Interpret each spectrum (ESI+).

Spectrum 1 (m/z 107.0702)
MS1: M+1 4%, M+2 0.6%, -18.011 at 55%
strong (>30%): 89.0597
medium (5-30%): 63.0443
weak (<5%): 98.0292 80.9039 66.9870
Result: [M+H]+ of C4H10O3; best candidate, uncertain: Diethylene glycol, OCCOCCO. (p = 0.70). Observed at 44.2 min.
Fragment ions: 89.0597: C4H9O2+ (loss of H2O); 63.0443: C2H7O2+ (loss of C2H4O)
Chance of each structure for C4H10O3 [M+H]+: Diethylene glycol, OCCOCCO (0.70); other (0.30)

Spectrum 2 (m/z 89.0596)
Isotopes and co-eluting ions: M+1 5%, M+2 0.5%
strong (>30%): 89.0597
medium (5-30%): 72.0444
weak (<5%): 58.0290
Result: Tentative composition C4H9O2+. This ion alone may not settle the call. Observed at 44.2 min.

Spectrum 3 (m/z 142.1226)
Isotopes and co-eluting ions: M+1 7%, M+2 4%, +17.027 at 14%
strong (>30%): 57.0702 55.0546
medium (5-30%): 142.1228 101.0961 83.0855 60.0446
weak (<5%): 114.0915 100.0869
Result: Tentative composition C8H16NO+. (p = 0.80). Observed at 44.2 min.
Fragment ions: 142.1228: C8H16NO+ (precursor); 114.0915: C6H12NO+ (loss of C2H4); 101.0961: C6H13O+ (loss of C2H3N); 83.0855: C6H11+ (loss of C2H5NO); 60.0446: C2H6NO+ (loss of C6H10); 57.0702: C4H9+ (loss of C4H7NO); 55.0546: C4H7+ (loss of C4H9NO)

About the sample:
Organism or sample type: Mus musculus
Instrument: Thermo Exactive Plus Orbitrap
Time: 9 h
Treatment: cystine starvation plus LPS
Method: HILIC, positive mode
Material: bone marrow-derived macrophages
Genotype: wild type
Sample: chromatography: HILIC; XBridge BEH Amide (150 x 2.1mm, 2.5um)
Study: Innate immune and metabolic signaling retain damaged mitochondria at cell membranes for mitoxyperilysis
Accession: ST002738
